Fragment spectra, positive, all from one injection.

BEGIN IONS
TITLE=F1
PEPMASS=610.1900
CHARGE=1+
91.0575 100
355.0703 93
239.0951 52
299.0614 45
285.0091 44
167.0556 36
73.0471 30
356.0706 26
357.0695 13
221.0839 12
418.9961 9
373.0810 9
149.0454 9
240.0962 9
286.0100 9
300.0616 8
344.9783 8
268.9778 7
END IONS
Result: Likely siloxane background ion. Observed at 5.3 min.

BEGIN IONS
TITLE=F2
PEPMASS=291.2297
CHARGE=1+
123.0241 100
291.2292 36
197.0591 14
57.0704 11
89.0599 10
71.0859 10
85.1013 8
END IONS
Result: Tentative composition C17H32NaO2+. This ion alone may not settle the call. Observed at 5.3 min.

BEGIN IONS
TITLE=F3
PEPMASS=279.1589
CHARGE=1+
149.0235 100 C8H5O3+
57.0704 20 C4H9+
150.0268 11
END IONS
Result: Tentatively Dibutyl phthalate, CCCCOC(=O)c1ccccc1C(=O)OCCCC or a related isomer (C16H22O4, [M+H]+). Likely class: Benzene and substituted derivatives. Observed at 5.3 min.
Ranked candidates for C16H22O4 [M+H]+: Dibutyl phthalate, CCCCOC(=O)c1ccccc1C(=O)OCCCC (0.55) | Diisobutyl phthalate, CC(C)COC(=O)c1ccccc1C(=O)OCC(C)C (0.11) | not listed (0.34)

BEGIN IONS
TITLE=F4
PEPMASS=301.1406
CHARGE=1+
301.1402 100 C16H22NaO4+ (precursor)
95.0855 7 C7H11+
57.0703 6 C4H9+
283.2632 6
89.0596 6
81.0700 3 C6H9+
284.2202 3
245.0780 3 C12H14NaO4+ (loss of C4H8)
109.1012 2 C8H13+
69.0703 2 C5H9+
71.0859 2 C5H11+
282.2780 2
133.0856 2
85.1011 2 C6H13+
123.1167 1 C9H15+
93.0701 1 C7H9+
83.0857 1 C6H11+
102.0917 1
END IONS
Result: Tentatively Dibutyl phthalate, CCCCOC(=O)c1ccccc1C(=O)OCCCC or a related isomer (C16H22O4, [M+Na]+). This ion alone may not settle the call. Observed at 5.3 min.

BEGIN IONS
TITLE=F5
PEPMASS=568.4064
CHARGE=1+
57.0340 100 C3H5O+
157.1225 42 C9H17O2+
87.0443 22 C4H7O2+
59.0497 19 C3H7O+
99.0804 16 C6H11O+
115.0755 15 C6H11O2+
81.0701 7 C6H9+
447.3437 5
END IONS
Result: C28H58NO10+; most likely C28H54O10 as [M+NH4]+. No structure assigned. Observed at 5.3 min.

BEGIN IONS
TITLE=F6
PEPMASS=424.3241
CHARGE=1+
89.0598 100 C4H9O2+
133.0860 76 C6H13O3+
73.0288 73 C3H5O2+
71.0859 64 C5H11+
85.1014 56 C6H13+
57.0704 51 C4H9+
379.3058 48 C20H43O6+ (loss of CH3NO)
239.1491 46 C10H23O6+
383.2031 18
83.0859 18 C6H11+
177.1126 15 C8H17O4+
407.3365 13
380.3098 11
424.3288 9 C21H46NO7+ (precursor)
101.0710 8
134.0892 8
90.0631 7
229.2167 5 C14H29O2+
END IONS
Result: C21H46NO7+; most likely C21H42O7 as [M+NH4]+. No structure assigned. Likely class: Carboxylic acids and derivatives. A better scan would help confirm this. Observed at 5.3 min.
Ranked candidates for C21H42O7 [M+NH4]+: CCCCCCCCCCOCCOCCOCCOCCOCCOC=O (in silico) (0.12) | not listed (0.88)

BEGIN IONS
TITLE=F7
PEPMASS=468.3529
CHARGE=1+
89.0599 100 C4H9O2+
73.0288 68 C3H5O2+
133.0861 61 C6H13O3+
85.1014 49 C6H13+
71.0859 39 C5H11+
453.3435 31
57.0704 31 C4H9+
283.1752 27 C12H27O7+
227.1759 22
423.3337 18 C22H47O7+ (loss of CH3NO)
177.1122 15 C8H17O4+
100.1122 11
83.0859 6 C6H11+
59.0497 6 C3H7O+
87.0443 5 C4H7O2+
435.3350 5
101.0710 5
209.1648 5
END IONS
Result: C23H50NO8+; most likely C23H46O8 as [M+NH4]+. No structure assigned. Observed at 5.3 min.
Ranked candidates for C23H46O8 [M+NH4]+: CCCCCCCCCCOCCOCCOCCOCCOCCOCCOC=O (in silico) (0.19) | not listed (0.81)

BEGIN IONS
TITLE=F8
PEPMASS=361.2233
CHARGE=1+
129.0184 100 C5H5O4+
95.0160 73
327.2718 67
185.0809 54 C9H13O4+
163.0754 34 C10H11O2+
90.9767 27
57.0704 18 C4H9+
97.1013 13 C7H13+
158.9640 13
81.0701 13 C6H9+
149.0234 12 C8H5O3+
71.0859 11 C5H11+
77.0056 10
328.2738 10
105.0336 10 C7H5O+
69.0703 9 C5H9+
186.0843 9
89.0598 9 C4H9O2+
END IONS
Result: Tentatively Tributyl citrate, CCCCOC(=O)CC(O)(CC(=O)OCCCC)C(=O)OCCCC (C18H32O7, [M+H]+). Observed at 5.3 min.
Ranked candidates for C18H32O7 [M+H]+: Tributyl citrate, CCCCOC(=O)CC(O)(CC(=O)OCCCC)C(=O)OCCCC (0.57) | tris(2-methylpropyl) 2-hydroxypropane-1,2,3-tricarboxylate, CC(C)COC(=O)CC(O)(CC(=O)OCC(C)C)C(=O)OCC(C)C (0.06) | not listed (0.37)

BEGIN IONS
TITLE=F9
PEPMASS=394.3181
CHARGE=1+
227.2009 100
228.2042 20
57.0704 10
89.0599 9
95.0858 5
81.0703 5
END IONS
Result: Tentative composition C20H44NO6+. A better scan would help confirm this. Much of the strong signal is not assigned to this ion. Observed at 5.4 min.

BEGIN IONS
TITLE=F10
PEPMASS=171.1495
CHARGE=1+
171.1494 100 C9H19N2O+ (precursor)
89.0711 69 C3H9N2O+ (loss of C6H10)
72.0448 48 C3H6NO+ (loss of C6H13N)
83.0859 11 C6H11+ (loss of C3H8N2O)
55.0548 8 C4H7+
150.0145 5
149.9402 5
69.0703 4 C5H9+
90.0743 4
109.1010 3 C8H13+ (loss of CH6N2O)
END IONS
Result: C9H19N2O+; most likely C9H18N2O as [M+H]+. No structure assigned. Observed at 5.4 min.
Ranked candidates for C9H18N2O [M+H]+: 3-Cyclohexyl-1,1-dimethylurea, CN(C)C(=O)NC1CCCCC1 (0.27) | not listed (0.73)

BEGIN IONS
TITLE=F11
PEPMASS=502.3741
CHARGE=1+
89.0598 100
133.0860 65
121.0650 43 C8H9O+
71.0860 42 C5H11+
165.0912 38 C10H13O2+
359.2078 33 C18H31O7+
291.2316 29
85.1013 28 C6H13+
57.0704 21 C4H9+
247.2047 17 C17H27O+
485.3485 15 C27H49O7+ (loss of NH3)
177.1119 13
209.1171 13 C12H17O3+
174.1282 11 C12H16N+
147.0807 10 C10H11O+
292.2353 5
59.0496 5 C3H7O+
101.0710 5
END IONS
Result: Tentatively CCCCCCCCCc1ccc(OCCOCCOCCOCCOCCOCCO)cc1 or a related isomer (C27H48O7, [M+NH4]+). Likely class: Benzene and substituted derivatives. Observed at 5.4 min.
Ranked candidates for C27H48O7 [M+NH4]+: CCCCCCC(C)(C)c1ccc(OCCOCCOCCOCCOCCOCCO)cc1 (0.21) | CCCCCCCCCc1ccc(OCCOCCOCCOCCOCCOCCO)cc1 (0.14) | not listed (0.65)

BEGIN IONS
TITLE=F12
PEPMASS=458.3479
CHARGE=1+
89.0599 100
315.1804 90 C16H27O6+
133.0861 75
121.0649 68 C8H9O+
165.0912 55 C10H13O2+
71.0859 49 C5H11+
85.1014 30 C6H13+
57.0704 23 C4H9+
441.3212 22 C25H45O6+ (loss of NH3)
119.0856 21 C9H11+
316.1840 20
209.1177 19 C12H17O3+
291.2322 19
247.2058 18 C17H27O+
177.1120 10
147.0806 10 C10H11O+
442.3224 9
87.0441 7 C4H7O2+
END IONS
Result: Tentatively CCCCCCCCCc1ccc(OCCOCCOCCOCCOCCO)cc1 or a related isomer (C25H44O6, [M+NH4]+). Observed at 5.4 min.
Ranked candidates for C25H44O6 [M+NH4]+: CCCCCCC(C)(C)c1ccc(OCCOCCOCCOCCOCCO)cc1 (0.28) | CCCCCCCCCc1ccc(OCCOCCOCCOCCOCCO)cc1 (0.14) | not listed (0.58)

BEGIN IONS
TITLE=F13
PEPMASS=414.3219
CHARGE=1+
119.0857 100 C9H11+
271.1540 76 C14H23O5+
121.0649 46 C8H9O+
89.0598 43
165.0911 32 C10H13O2+
71.0860 30 C5H11+
85.1014 23 C6H13+
133.0861 22
272.1574 16
57.0704 15 C4H9+
120.0891 10
209.1171 9 C12H17O3+
135.0806 7 C9H11O+
397.2942 6 C23H41O5+ (loss of NH3)
147.0802 5 C10H11O+
122.0680 5
93.0700 5 C7H9+
177.1124 4
END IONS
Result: Tentatively nonoxynol 4, CCCCCCCCCc1ccc(OCCOCCOCCOCCO)cc1 or a related isomer (C23H40O5, [M+NH4]+). Observed at 5.4 min.
Ranked candidates for C23H40O5 [M+NH4]+: CCCCCCC(C)(C)c1ccc(OCCOCCOCCOCCO)cc1 (0.30) | nonoxynol 4, CCCCCCCCCc1ccc(OCCOCCOCCOCCO)cc1 (0.19) | not listed (0.51)

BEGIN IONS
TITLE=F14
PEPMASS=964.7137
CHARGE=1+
59.0497 100 C3H7O+
117.0910 43 C6H13O2+
175.1333 15 C9H19O3+
57.0341 9 C3H5O+
447.3456 4 C28H47O4+
END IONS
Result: [M+NH4]+ of C48H98O17, probably CC(O)COC(C)COC(C)COC(C)COC(C)COC(C)COC(C)COC(C)COC(C)COC(C)COC(C)COC(C)COC(C)COC(C)COC(C)COC(C)CO. Observed at 5.4 min.
Ranked candidates for C48H98O17 [M+NH4]+: CC(O)COC(C)COC(C)COC(C)COC(C)COC(C)COC(C)COC(C)COC(C)COC(C)COC(C)COC(C)COC(C)COC(C)COC(C)COC(C)CO (0.74) | not listed (0.26)

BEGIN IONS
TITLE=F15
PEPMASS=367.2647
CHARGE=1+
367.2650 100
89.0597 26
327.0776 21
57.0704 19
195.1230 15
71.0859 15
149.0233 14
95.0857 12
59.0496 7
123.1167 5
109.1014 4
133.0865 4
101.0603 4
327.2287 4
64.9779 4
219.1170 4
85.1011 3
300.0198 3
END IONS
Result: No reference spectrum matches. Formula: undetermined. By mass alone: 89.0597 C4H9O2+, 85.1011 C6H13+, 71.0859 C5H11+, 59.0496 C3H7O+, 57.0704 C4H9+. Often a marker: 89.0597 (polyethylene glycol unit); isomers are possible. Observed at 5.4 min.

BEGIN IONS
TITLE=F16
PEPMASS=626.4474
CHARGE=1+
57.0340 100 C3H5O+
157.1226 44 C9H17O2+
59.0497 26 C3H7O+
99.0805 19 C6H11O+
87.0443 18 C4H7O2+
115.0754 15 C6H11O2+
81.0701 6 C6H9+
447.3469 5 C28H47O4+
101.0960 4 C6H13O+
END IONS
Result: C31H64NO11+; most likely C31H60O11 as [M+NH4]+. No structure assigned. Observed at 5.4 min.

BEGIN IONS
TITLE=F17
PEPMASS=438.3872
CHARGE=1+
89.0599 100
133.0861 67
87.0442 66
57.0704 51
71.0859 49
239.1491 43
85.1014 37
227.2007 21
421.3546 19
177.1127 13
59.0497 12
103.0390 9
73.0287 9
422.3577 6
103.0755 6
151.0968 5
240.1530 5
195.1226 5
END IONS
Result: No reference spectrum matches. Formula: undetermined. By mass alone: 89.0599 C4H9O2+, 87.0442 C4H7O2+, 85.1014 C6H13+, 73.0287 C3H5O2+, 71.0859 C5H11+, 59.0497 C3H7O+, 57.0704 C4H9+. Often a marker: 89.0599 (polyethylene glycol unit); isomers are possible. Observed at 5.4 min.

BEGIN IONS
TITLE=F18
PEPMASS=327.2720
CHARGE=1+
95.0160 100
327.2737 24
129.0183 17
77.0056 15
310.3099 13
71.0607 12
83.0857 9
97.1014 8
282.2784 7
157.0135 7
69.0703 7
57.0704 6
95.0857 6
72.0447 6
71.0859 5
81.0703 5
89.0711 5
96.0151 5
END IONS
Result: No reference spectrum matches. Formula: undetermined. By mass alone: 97.1014 C7H13+, 83.0857 C6H11+, 72.0447 C3H6NO+, 71.0859 C5H11+, 71.0607 C3H7N2+, 69.0703 C5H9+, 57.0704 C4H9+. Observed at 5.4 min.

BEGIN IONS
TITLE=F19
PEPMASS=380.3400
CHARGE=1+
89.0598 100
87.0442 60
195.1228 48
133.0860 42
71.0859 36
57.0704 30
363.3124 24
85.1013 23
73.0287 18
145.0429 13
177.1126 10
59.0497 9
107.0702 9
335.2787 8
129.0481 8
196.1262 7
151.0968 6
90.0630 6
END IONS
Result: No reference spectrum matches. Formula: undetermined. Neutral losses: NH3 to 363.3124. By mass alone: 89.0598 C4H9O2+, 87.0442 C4H7O2+, 85.1013 C6H13+, 73.0287 C3H5O2+, 71.0859 C5H11+, 59.0497 C3H7O+, 57.0704 C4H9+. Often a marker: 89.0598 (polyethylene glycol unit); isomers are possible. Observed at 5.4 min.

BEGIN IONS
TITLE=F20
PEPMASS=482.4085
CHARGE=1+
89.0598 100
133.0860 66
283.1750 35 C12H27O7+
71.0859 34 C5H11+
57.0704 32 C4H9+
85.1014 26 C6H13+
177.1123 20
465.3769 12 C25H53O7+ (loss of NH3)
59.0497 10 C3H7O+
447.3481 7
73.0288 5 C3H5O2+
90.0631 5
466.3817 5
284.1787 4
134.0895 4
99.1168 4 C7H15+
END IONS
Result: C25H56NO7+; most likely C25H52O7 as [M+NH4]+. No structure assigned. Observed at 5.4 min.
Ranked candidates for C25H52O7 [M+NH4]+: CCCCCCCCCCCCCOCCOCCOCCOCCOCCOCCO (0.28) | CCCCCCCCCCCC(C)OCCOCCOCCOCCOCCOCCO (in silico) (0.06) | not listed (0.66)

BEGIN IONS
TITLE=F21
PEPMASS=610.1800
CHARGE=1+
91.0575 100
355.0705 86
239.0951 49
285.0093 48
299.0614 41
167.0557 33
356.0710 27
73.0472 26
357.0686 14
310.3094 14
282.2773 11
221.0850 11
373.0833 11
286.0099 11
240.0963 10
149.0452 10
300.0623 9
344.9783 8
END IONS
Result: Likely siloxane background ion. Observed at 5.5 min.

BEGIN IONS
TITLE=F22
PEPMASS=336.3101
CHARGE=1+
89.0599 100
151.0966 74 C6H15O4+
57.0704 37 C4H9+
71.0859 32 C5H11+
85.1014 28 C6H13+
133.0860 27
73.0287 21 C3H5O2+
319.2823 17 C18H39O4+ (loss of NH3)
95.0857 11 C7H11+
83.0858 10 C6H11+
81.0701 9 C6H9+
109.1013 9 C8H13+
69.0703 8 C5H9+
90.0634 7
107.0704 6 C4H11O3+
97.1014 6 C7H13+
123.1171 5 C9H15+
111.1170 4 C8H15+
END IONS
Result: Likely Triethylene Glycol Monododecyl Ether, CCCCCCCCCCCCOCCOCCOCCO or a close isomer (C18H38O4, [M+NH4]+). Likely class: Organooxygen compounds. Observed at 5.5 min.
Ranked candidates for C18H38O4 [M+NH4]+: Triethylene Glycol Monododecyl Ether, CCCCCCCCCCCCOCCOCCOCCO (0.78) | 2-[2-[2-(10-methylundecoxy)ethoxy]ethoxy]ethanol, CC(C)CCCCCCCCCOCCOCCOCCO (0.03) | not listed (0.19)

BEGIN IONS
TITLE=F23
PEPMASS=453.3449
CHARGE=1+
453.3442 100 C24H45N4O4+ (precursor)
100.1121 39 C6H14N+
209.1651 32 C12H21N2O+
435.3340 30 C24H43N4O3+ (loss of H2O)
210.1494 29 C12H20NO2+
101.0711 25 C4H9N2O+
89.0599 15
57.0704 11 C4H9+
103.0390 11 C4H7O3+
436.3344 10
87.0440 9 C4H7O2+
133.0859 8
226.1925 8 C12H24N3O+
71.0859 8 C5H11+
182.1543 7 C11H20NO+
336.2279 7 C18H30N3O3+
59.0609 7 C2H7N2+
326.2794 6 C18H36N3O2+
END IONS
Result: Tentative composition C24H45N4O4+. Observed at 5.5 min.

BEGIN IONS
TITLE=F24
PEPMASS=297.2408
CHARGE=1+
297.2412 100 C18H33O3+ (precursor)
95.0858 51 C7H11+
81.0701 49 C6H9+
83.0857 43 C6H11+
109.1013 40 C8H13+
69.0703 40 C5H9+
57.0704 38 C4H9+
97.1016 37 C7H13+
71.0859 30 C5H11+
279.2319 22 C18H31O2+ (loss of H2O)
121.1012 21 C9H13+
95.0492 20 C6H7O+
85.1014 19 C6H13+
67.0547 18 C5H7+
149.1325 18 C11H17+
111.1170 18 C8H15+
135.1170 17 C10H15+
107.0855 16 C8H11+
END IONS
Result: Tentative composition C18H33O3+. A better scan would help confirm this. Observed at 5.5 min.

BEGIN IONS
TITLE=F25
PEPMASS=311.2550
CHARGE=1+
311.2557 100 C19H35O3+ (precursor)
57.0704 5 C4H9+
73.0289 5 C3H5O2+
71.0859 5 C5H11+
95.0162 4
189.1140 4
69.0704 4 C5H9+
95.0858 4 C7H11+
148.0869 4
133.0863 4
83.0859 3 C6H11+
123.1170 3 C9H15+
97.1014 3 C7H13+
109.1014 3 C8H13+
107.0606 3
89.0598 3
81.0703 3 C6H9+
107.0856 3 C8H11+
END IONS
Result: Tentative composition C19H35O3+. A better scan would help confirm this. Observed at 5.5 min.

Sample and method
Instrument: Q Exactive
Sample: method: Q Exactive, Vanquish, DDA, positive mode; run type: blank
Data set: cyclic peptide 94NPD2 - positive mode
Accession: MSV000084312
